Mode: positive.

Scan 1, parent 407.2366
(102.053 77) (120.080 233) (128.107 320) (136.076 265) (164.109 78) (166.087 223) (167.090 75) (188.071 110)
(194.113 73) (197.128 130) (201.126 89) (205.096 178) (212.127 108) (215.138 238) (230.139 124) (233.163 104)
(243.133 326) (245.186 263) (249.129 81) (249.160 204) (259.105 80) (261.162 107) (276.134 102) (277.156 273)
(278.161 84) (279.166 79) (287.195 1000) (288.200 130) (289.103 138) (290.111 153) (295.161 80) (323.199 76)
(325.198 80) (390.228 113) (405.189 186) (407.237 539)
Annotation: Fragments with one fitting formula: 136.076 C8H10NO+, 128.107 C7H14NO+, 120.080 C8H10N+. Formula: undetermined. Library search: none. Elutes at 3.7 min.

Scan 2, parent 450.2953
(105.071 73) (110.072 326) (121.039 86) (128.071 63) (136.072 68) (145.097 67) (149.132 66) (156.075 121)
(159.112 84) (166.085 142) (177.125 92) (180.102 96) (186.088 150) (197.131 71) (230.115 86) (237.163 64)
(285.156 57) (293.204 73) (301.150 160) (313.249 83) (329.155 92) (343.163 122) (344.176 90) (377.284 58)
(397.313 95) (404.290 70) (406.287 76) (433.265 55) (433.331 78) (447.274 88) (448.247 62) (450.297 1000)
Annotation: Neutral losses: CH2O2 to 404.290. Fragments with one fitting formula: 149.132 C11H17+, 145.097 C6H13N2O2+. Formula: undetermined. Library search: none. Elutes at 4.4 min.

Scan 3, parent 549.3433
(227.155 27) (241.166 26) (257.167 23) (271.145 23) (285.160 20) (299.175 1000) [C18H23N2O2+] (300.182 774) [C18H24N2O2+•] (301.184 153)
(422.245 26) (424.256 34) (425.262 29) (547.326 256) (549.343 670) [precursor]
Annotation: Ion C32H45N4O4+, likely [M+H]+ of C32H44N4O4; structure open. This scan alone may not settle the call. Elutes at 4.7 min.

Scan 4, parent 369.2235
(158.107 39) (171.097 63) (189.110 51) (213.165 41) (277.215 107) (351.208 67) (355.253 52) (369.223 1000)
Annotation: Tentative composition C18H34NaO6+. This ion alone may not settle the call. Elutes at 4.7 min.

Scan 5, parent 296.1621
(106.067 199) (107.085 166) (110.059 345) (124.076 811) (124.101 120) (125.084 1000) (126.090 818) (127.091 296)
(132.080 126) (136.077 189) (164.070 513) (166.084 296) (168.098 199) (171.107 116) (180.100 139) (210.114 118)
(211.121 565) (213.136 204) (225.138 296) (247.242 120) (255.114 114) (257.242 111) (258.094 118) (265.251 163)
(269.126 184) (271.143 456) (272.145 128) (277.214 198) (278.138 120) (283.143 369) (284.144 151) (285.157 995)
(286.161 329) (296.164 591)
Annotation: Fragments with one fitting formula: 124.076 C7H10NO+, 107.085 C8H11+. Formula: undetermined. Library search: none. Elutes at 4.4 min.

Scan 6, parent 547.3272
(120.079 24) (299.176 1000) [C18H23N2O2+] (300.180 208) (301.185 37) (394.211 26) (422.242 36) (423.249 30) (545.347 22)
(547.327 444) [precursor]
Annotation: Ion C32H43N4O4+, likely [M+H]+ of C32H42N4O4; structure open. Elutes at 4.6 min.

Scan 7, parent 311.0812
(92.048 18) (108.044 194) [C6H6NO+] (109.045 19) (124.050 12) (125.059 13) (126.089 14) (127.051 29) [C5H7N2O2+ (C7H8N2O2S lost)] (141.052 29)
(154.061 57) [C6H8N3O2+ (C6H7NO2S lost)] (155.068 47) (156.010 194) [C6H6NO2S+ (C6H9N3O2 lost)] (156.077 514) [C6H10N3O2+ (C6H5NO2S lost)] (157.015 20) (157.080 48) (158.008 33) (164.069 15)
(170.102 14) (173.059 39) (174.057 12) (218.025 63) [C9H6N4OS+•] (223.116 20) (230.080 21) (245.104 99) [C12H13N4O2+ (H2O2S lost)] (299.142 12)
(309.131 17) (311.081 1000) [precursor]
Annotation: [M+H]+ of C12H14N4O4S, probably Sulfadimethoxine, COc1cc(NS(=O)(=O)c2ccc(N)cc2)nc(OC)n1. Elutes at 4.2 min.
Chance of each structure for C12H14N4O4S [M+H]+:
Sulfadimethoxine, COc1cc(NS(=O)(=O)c2ccc(N)cc2)nc(OC)n1 (0.78)
sulphamoprine, COc1cc(OC)nc(NS(=O)(=O)c2ccc(N)cc2)n1 (0.09)
Sulfadoxine, COc1ncnc(NS(=O)(=O)c2ccc(N)cc2)c1OC (0.05)
other (0.08)

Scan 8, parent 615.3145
(180.100 91) (188.063 82) [C4H11N3NaO4+] (189.074 80) (190.086 107) [C11H12NO2+] (201.108 55) (202.083 381) [C10H13NNaO2+] (203.085 63) (213.086 88) [C9H13N2O4+]
(227.151 71) (229.151 95) [C9H22N2NaO3+] (255.110 58) [C13H16N2NaO2+] (307.140 155) [C14H19N4O4+] (313.153 79) (314.152 72) (315.165 124) [C13H23N4O5+] (321.156 528)
(322.168 107) (325.152 144) [C17H22N2NaO3+] (326.153 133) [C23H20NO+] (343.162 84) (344.170 102) [C17H25N2NaO4+•] (345.176 56) (365.146 931) (366.153 600)
(367.162 175) (368.159 73) (448.252 86) (468.260 79) [C28H35N3NaO2+ (C5H9NO4 lost)] (490.229 148) [C26H33N3NaO5+ (C7H11NO lost)] (491.241 162) (492.241 92) (493.264 94)
(592.331 64) (598.325 76) (613.297 1000) (615.315 911) [precursor]
Annotation: The ion is C33H44N4NaO6+. Elutes at 4.3 min.

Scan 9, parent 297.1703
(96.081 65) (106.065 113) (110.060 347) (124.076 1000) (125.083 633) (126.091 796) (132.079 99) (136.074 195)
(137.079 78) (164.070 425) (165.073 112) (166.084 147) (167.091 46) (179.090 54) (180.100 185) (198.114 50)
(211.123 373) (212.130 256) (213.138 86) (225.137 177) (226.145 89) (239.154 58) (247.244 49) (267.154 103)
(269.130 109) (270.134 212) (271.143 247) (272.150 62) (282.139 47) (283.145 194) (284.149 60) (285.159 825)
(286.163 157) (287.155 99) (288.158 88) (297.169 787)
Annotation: Fragments with one fitting formula: 126.091 C7H12NO+, 124.076 C7H10NO+, 106.065 C7H8N+. Formula: undetermined. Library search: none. Elutes at 4.3 min.

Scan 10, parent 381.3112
(98.060 88) [C5H8NO+] (105.067 50) (107.047 116) (109.101 64) [C8H13+] (115.087 75) [C5H11N2O+] (117.070 49) [C9H9+] (131.086 47) [C10H11+] (135.082 51)
(145.102 108) (147.078 80) (147.116 52) [C11H15+] (150.089 49) (151.147 60) [C11H19+] (159.082 63) (159.117 74) [C12H15+] (161.095 50) [C11H13O+]
(162.104 65) (163.112 51) [C11H15O+] (176.107 65) [C11H14NO+] (178.124 50) (187.111 79) [C13H15O+ (C9H26N2O2 lost)] (188.112 56) (229.196 65) (246.218 46)
(251.175 50) [C14H23N2O2+ (C8H18O lost)] (292.225 90) (300.232 69) [C20H30NO+ (C2H11NO2 lost)] (345.211 172) (345.290 45) [C22H37N2O+ (2 H2O lost)] (346.277 111) (347.275 63) (363.216 69)
(363.300 746) [C22H39N2O2+ (H2O lost)] (364.301 134) (379.172 70) (381.311 1000) [precursor]
Annotation: Tentative composition C22H41N2O3+. Elutes at 4.5 min.

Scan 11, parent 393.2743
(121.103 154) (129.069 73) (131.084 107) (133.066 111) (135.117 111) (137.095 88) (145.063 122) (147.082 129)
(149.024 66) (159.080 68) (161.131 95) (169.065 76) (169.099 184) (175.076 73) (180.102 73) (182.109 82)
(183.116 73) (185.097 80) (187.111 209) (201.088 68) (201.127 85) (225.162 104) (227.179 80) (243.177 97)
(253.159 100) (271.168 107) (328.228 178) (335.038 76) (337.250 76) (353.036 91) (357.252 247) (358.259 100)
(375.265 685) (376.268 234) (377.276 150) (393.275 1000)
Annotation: Tentative composition C22H37N2O4+. Elutes at 4.6 min.

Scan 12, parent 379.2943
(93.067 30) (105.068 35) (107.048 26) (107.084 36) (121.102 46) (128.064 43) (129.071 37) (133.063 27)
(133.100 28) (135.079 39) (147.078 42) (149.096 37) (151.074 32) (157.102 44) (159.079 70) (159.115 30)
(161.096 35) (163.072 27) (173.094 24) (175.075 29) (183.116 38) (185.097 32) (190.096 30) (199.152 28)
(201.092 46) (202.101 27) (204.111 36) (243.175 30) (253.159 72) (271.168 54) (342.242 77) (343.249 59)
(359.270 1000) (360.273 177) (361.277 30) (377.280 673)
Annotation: Tentative composition C22H39N2O3+. This scan alone may not settle the call. Elutes at 4.7 min.

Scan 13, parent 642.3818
(120.079 67) (129.066 49) [C5H9N2O2+] (152.105 52) [C7H12N4+•] (187.109 475) (187.142 61) (196.145 197) (197.128 307) [C10H17N2O2+] (214.154 200)
(215.139 108) [C10H19N2O3+] (224.139 111) [C11H18N3O2+] (225.125 176) [C14H15N3+•] (242.148 274) [C9H18N6O2+•] (281.160 66) [C13H21N4O3+] (282.140 45) [C8H20N5O6+] (284.121 44) (299.170 44)
(300.196 101) [C19H26NO2+] (307.176 115) [C15H23N4O3+] (308.162 134) [C16H18N7+] (325.187 404) [C15H25N4O4+] (326.175 125) [C20H24NO3+] (337.202 57) [C20H25N4O+] (343.199 246) (344.200 58)
(392.264 49) (395.249 52) [C16H35N4O7+] (401.234 59) [C13H33N6O8+] (413.253 51) [C22H37O7+] (421.280 46) (428.288 45) (438.269 96) (439.274 56)
(456.282 425) [C21H38N5O6+ (C8H14N2O3 lost)] (457.282 181) (640.347 44) (642.379 1000) [precursor]
Annotation: Ion C29H52N7O9+, likely [M+H]+ of C29H51N7O9; structure open. Elutes at 3.6 min.

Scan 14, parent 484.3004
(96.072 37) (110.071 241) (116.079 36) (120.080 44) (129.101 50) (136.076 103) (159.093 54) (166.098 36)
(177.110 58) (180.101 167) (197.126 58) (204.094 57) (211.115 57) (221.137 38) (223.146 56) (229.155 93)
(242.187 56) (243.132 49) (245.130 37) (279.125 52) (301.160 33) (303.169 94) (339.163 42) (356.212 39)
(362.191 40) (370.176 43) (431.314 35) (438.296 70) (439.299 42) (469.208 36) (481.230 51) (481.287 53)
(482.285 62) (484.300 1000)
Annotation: Fragments with one fitting formula: 136.076 C8H10NO+, 110.071 C5H8N3+. Formula: undetermined. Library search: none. Elutes at 4.0 min.

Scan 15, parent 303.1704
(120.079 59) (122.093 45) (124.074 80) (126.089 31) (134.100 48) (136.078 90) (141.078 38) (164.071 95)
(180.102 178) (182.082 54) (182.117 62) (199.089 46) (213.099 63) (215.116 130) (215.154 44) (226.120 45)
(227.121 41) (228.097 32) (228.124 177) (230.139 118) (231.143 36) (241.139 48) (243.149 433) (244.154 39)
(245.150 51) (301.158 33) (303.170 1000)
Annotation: Ion C17H23N2O3+, likely [M+H]+ of C17H22N2O3; structure open. Elutes at 4.6 min.

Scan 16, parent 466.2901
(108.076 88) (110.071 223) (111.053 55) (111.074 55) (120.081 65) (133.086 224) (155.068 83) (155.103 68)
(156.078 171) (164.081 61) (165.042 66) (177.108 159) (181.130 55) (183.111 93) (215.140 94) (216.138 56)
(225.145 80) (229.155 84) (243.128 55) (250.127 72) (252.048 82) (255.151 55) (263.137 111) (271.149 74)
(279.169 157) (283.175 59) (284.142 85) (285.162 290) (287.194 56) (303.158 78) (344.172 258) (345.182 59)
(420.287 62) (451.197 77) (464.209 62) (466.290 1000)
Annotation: Fragments with one fitting formula: 133.086 C6H13O3+, 120.081 C8H10N+, 110.071 C5H8N3+. Formula: undetermined. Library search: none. Elutes at 4.1 min.

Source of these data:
Source: Homo sapiens
MS platform: maXis
Study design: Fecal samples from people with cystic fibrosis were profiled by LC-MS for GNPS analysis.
Sample metadata: material: feces; clinical group: cystic fibrosis
Project: CF Fecal study
MassIVE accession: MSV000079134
